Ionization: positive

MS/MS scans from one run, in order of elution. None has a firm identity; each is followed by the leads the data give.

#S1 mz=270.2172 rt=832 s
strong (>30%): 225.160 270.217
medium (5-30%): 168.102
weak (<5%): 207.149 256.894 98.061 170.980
Ion C14H28N3O2+, likely [M+H]+ of C14H27N3O2; structure open.
Peak assignments: 168.102 C9H14NO2+ (loss of C5H14N2); 207.149 C12H19N2O+ (loss of C2H9NO); 225.160 C12H21N2O2+ (loss of C2H7N); 270.217 C14H28N3O2+ (precursor)

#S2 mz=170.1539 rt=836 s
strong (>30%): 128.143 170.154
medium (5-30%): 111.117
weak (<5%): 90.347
Ion C10H20NO+, likely [M+H]+ of C10H19NO; structure open.
Peak assignments: 111.117 C8H15+ (loss of C2H5NO); 128.143 C8H18N+ (loss of C2H2O); 170.154 C10H20NO+ (precursor)

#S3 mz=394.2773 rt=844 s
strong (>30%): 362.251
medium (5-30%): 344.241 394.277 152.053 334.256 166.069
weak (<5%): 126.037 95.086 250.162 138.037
Neutral losses: CH4O to 362.251. Tentative formulas, best first: C23H40NO2S+, score 0.90. The first would be C23H39NO2S as [M+H]+. If C23H40NO2S+: fragment formulas: 362.251 C22H36NOS+, 344.241 C22H34NS+, 334.256 C21H36NS+, 166.069 C9H12NS+, 152.053 C8H10NS+.

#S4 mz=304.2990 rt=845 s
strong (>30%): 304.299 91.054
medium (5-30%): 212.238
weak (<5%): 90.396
Likely Benzododecinium, CCCCCCCCCCCC[N+](C)(C)Cc1ccccc1 or a close isomer (C21H38N, [M]+). Likely class: Benzene and substituted derivatives.
Peak assignments: 91.054 C7H7+; 212.238 C14H30N+ (loss of C7H8); 304.299 C21H38N+ (precursor)
Candidates for C21H38N [M]+, with the chance of each: 77% Benzododecinium, CCCCCCCCCCCC[N+](C)(C)Cc1ccccc1; 23% not listed

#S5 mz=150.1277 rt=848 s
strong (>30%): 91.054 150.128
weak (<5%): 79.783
Ion formula C10H16N+; adduct and structure open. This scan alone may not settle the call.
Peak assignments: 91.054 C7H7+ (loss of C3H9N); 150.128 C10H16N+ (precursor)

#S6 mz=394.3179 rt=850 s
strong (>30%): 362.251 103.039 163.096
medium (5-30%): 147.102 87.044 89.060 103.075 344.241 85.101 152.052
Low-mass fragments fit 103.039 C4H7O3+, 89.060 C4H9O2+, 87.044 C4H7O2+, 85.101 C6H13+. Commonly read as 89.060 (polyethylene glycol unit), though other structures fit.

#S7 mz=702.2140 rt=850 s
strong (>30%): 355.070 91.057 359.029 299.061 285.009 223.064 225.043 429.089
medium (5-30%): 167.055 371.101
Reads as siloxane background ion.

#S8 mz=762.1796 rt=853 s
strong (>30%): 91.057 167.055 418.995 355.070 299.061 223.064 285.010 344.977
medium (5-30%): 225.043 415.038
Reads as siloxane background ion.

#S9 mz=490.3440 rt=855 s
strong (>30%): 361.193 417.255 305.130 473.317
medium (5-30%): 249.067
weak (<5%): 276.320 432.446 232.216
Ion formula probably C29H49NO3P+.
Peak assignments: 249.067 C13H14O3P+; 305.130 C17H22O3P+ (loss of C12H27N); 361.193 C21H30O3P+ (loss of C8H19N); 417.255 C25H38O3P+ (loss of C4H11N); 473.317 C29H46O3P+ (loss of NH3)
Candidates for C29H45O3P [M+NH4]+, with the chance of each: 30% bis(2,4-ditert-butylphenyl) methyl phosphite, COP(Oc1ccc(C(C)(C)C)cc1C(C)(C)C)Oc1ccc(C(C)(C)C)cc1C(C)(C)C; 11% CC(C)(C)c1ccc(OP(C)(=O)Oc2ccc(C(C)(C)C)cc2C(C)(C)C)c(C(C)(C)C)c1; 59% not listed

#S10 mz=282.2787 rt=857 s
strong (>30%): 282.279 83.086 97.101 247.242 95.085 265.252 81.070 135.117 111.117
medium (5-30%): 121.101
A weak lead: FA 18:1 amide, C18H35NO, [M+H]+.
Peak assignments: 81.070 C6H9+; 83.086 C6H11+ (loss of C12H25NO); 95.085 C7H11+ (loss of C11H25NO); 97.101 C7H13+ (loss of C11H23NO); 111.117 C8H15+ (loss of C10H21NO); 121.101 C9H13+ (loss of C9H23NO); 135.117 C10H15+ (loss of C8H21NO); 247.242 C18H31+ (loss of H2O + NH3); 265.252 C18H33O+ (loss of NH3); 282.279 C18H36NO+ (precursor)

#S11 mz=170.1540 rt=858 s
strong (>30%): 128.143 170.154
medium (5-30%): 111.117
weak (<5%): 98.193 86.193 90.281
Ion C10H20NO+, likely [M+H]+ of C10H19NO; structure open.
Peak assignments: 111.117 C8H15+ (loss of C2H5NO); 128.143 C8H18N+ (loss of C2H2O); 170.154 C10H20NO+ (precursor)

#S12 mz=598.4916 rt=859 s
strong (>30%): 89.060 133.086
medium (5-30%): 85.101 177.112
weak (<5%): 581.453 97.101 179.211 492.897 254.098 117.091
Tentatively CCCCCCCCCCCCCCCOCCOCCOCCOCCOCCOCCOCCOCCO or a related isomer (C31H64O9, [M+NH4]+).
Peak assignments: 85.101 C6H13+; 97.101 C7H13+
Candidates for C31H64O9 [M+NH4]+, with the chance of each: 67% CCCCCCCCCCCCCCCOCCOCCOCCOCCOCCOCCOCCOCCO; 33% not listed

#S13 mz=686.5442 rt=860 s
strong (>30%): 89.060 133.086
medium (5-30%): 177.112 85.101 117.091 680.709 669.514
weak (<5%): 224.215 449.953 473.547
Tentatively CCCCCCCCCCCCCCCOCCOCCOCCOCCOCCOCCOCCOCCOCCOCCO or a related isomer (C35H72O11, [M+NH4]+).
Peak assignments: 85.101 C6H13+; 89.060 C4H9O2+; 117.091 C6H13O2+; 133.086 C6H13O3+; 177.112 C8H17O4+; 669.514 C35H73O11+ (loss of NH3)
Candidates for C35H72O11 [M+NH4]+, with the chance of each: 61% CCCCCCCCCCCCCCCOCCOCCOCCOCCOCCOCCOCCOCCOCCOCCO; 39% not listed

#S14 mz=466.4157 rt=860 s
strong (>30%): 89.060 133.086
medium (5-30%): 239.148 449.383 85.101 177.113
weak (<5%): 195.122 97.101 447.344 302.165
Low-mass fragments fit 133.086 C6H13O3+, 89.060 C4H9O2+, 85.101 C6H13+. Commonly read as 133.086 (polyethylene glycol unit), 89.060 (polyethylene glycol unit), though other structures fit.

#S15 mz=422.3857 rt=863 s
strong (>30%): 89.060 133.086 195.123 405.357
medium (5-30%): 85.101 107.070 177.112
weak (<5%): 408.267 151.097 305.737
Tentatively 2-[2-[2-(2-pentadecoxyethoxy)ethoxy]ethoxy]ethanol, CCCCCCCCCCCCCCCOCCOCCOCCOCCO or a related isomer (C23H48O5, [M+NH4]+).
Peak assignments: 85.101 C6H13+; 107.070 C4H11O3+; 195.123 C8H19O5+; 405.357 C23H49O5+ (loss of NH3)
Candidates for C23H48O5 [M+NH4]+, with the chance of each: 70% 2-[2-[2-(2-pentadecoxyethoxy)ethoxy]ethoxy]ethanol, CCCCCCCCCCCCCCCOCCOCCOCCOCCO; 30% not listed

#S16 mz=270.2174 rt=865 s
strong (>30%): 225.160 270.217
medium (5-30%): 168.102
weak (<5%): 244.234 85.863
Ion C14H28N3O2+, likely [M+H]+ of C14H27N3O2; structure open.
Peak assignments: 168.102 C9H14NO2+ (loss of C5H14N2); 225.160 C12H21N2O2+ (loss of C2H7N); 270.217 C14H28N3O2+ (precursor)

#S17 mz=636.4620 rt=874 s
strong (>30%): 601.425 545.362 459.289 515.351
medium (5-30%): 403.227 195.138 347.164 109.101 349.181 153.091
Ion C40H62NO5+, likely [M+NH4]+ of C40H58O5; structure open. Some main peaks are unassigned, so the spectrum may be mixed.

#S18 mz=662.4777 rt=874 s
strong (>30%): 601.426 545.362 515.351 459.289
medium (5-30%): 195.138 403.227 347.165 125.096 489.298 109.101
Ion formula probably C42H64NO5+.
Peak assignments: 109.101 C8H13+; 125.096 C8H13O+; 195.138 C12H19O2+; 347.165 C23H23O3+; 403.227 C27H31O3+; 459.289 C31H39O3+; 489.298 C32H41O4+ (loss of C10H23NO); 515.351 C35H47O3+ (loss of C7H17NO2); 545.362 C36H49O4+ (loss of C6H15NO); 601.426 C40H57O4+ (loss of C2H7NO)

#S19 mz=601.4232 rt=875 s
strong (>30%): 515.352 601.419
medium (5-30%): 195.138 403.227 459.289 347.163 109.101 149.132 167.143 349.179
Ion formula probably C40H57O4+.
Peak assignments: 109.101 C8H13+; 149.132 C11H17+; 167.143 C11H19O+; 195.138 C12H19O2+; 347.163 C23H23O3+; 349.179 C23H25O3+; 403.227 C27H31O3+ (loss of C13H26O); 459.289 C31H39O3+ (loss of C9H18O); 515.352 C35H47O3+ (loss of C5H10O); 601.419 C40H57O4+ (precursor)

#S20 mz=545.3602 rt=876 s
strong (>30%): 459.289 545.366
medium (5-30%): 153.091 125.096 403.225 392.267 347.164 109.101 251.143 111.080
Low-mass fragments fit 125.096 C8H13O+, 109.101 C8H13+. Tentative formulas, best first: C34H50NaO4+, score 0.09.

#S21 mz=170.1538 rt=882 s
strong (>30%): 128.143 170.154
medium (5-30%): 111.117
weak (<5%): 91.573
Ion C10H20NO+, likely [M+H]+ of C10H19NO; structure open.
Peak assignments: 111.117 C8H15+ (loss of C2H5NO); 128.143 C8H18N+ (loss of C2H2O); 170.154 C10H20NO+ (precursor)

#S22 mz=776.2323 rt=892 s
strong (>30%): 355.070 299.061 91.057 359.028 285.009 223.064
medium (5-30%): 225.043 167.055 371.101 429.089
Reads as siloxane background ion.

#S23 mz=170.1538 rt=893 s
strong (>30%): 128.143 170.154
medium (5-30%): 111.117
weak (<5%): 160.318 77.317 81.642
Ion C10H20NO+, likely [M+H]+ of C10H19NO; structure open.
Peak assignments: 111.117 C8H15+ (loss of C2H5NO); 128.143 C8H18N+ (loss of C2H2O); 170.154 C10H20NO+ (precursor)

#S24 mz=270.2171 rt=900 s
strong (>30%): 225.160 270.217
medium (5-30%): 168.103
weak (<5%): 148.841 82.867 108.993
Ion formula probably C14H28N3O2+.
Peak assignments: 168.103 C9H14NO2+ (loss of C5H14N2); 225.160 C12H21N2O2+ (loss of C2H7N); 270.217 C14H28N3O2+ (precursor)

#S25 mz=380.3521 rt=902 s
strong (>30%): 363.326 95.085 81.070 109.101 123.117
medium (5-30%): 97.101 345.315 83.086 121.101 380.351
Ion C24H46NO2+, likely [M+NH4]+ of C24H42O2; structure open.
Peak assignments: 81.070 C6H9+; 83.086 C6H11+; 95.085 C7H11+; 97.101 C7H13+; 109.101 C8H13+; 121.101 C9H13+; 123.117 C9H15+; 345.315 C24H41O+ (loss of H2O + NH3); 363.326 C24H43O2+ (loss of NH3); 380.351 C24H46NO2+ (precursor)

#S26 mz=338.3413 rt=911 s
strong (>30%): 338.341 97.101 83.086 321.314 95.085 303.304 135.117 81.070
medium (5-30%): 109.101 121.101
Ion C22H44NO+, likely [M+H]+ of C22H43NO; structure open. Likely class: Fatty Acyls.
Peak assignments: 81.070 C6H9+; 83.086 C6H11+; 95.085 C7H11+; 97.101 C7H13+; 109.101 C8H13+; 121.101 C9H13+; 135.117 C10H15+; 303.304 C22H39+ (loss of H2O + NH3); 321.314 C22H41O+ (loss of NH3); 338.341 C22H44NO+ (precursor)

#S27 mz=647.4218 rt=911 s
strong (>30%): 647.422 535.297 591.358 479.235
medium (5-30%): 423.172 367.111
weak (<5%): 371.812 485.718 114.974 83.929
Neutral losses: C4H8 to 591.358. Tentative formulas, best first: C41H60O4P+, score 0.29; C31H59N4O10+, score 0.11.

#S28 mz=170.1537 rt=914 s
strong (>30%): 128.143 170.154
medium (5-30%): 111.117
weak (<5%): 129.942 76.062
Ion C10H20NO+, likely [M+H]+ of C10H19NO; structure open.
Peak assignments: 111.117 C8H15+ (loss of C2H5NO); 128.143 C8H18N+ (loss of C2H2O); 170.154 C10H20NO+ (precursor)
Candidates for C10H19NO [M+H]+, with the chance of each: 37% 1-(azonan-1-yl)ethanone, CC(=O)N1CCCCCCCC1; 63% not listed

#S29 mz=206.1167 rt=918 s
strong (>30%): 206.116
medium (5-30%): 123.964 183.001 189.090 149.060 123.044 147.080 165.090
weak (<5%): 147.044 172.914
Neutral losses: NH3 to 189.090, C3H9N to 147.044.

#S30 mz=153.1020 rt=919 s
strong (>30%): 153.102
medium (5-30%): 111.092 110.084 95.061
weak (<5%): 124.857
Ion C8H13N2O+, likely [M+H]+ of C8H12N2O; structure open.
Peak assignments: 95.061 C5H7N2+ (loss of C3H6O); 111.092 C6H11N2+ (loss of C2H2O); 153.102 C8H13N2O+ (precursor)
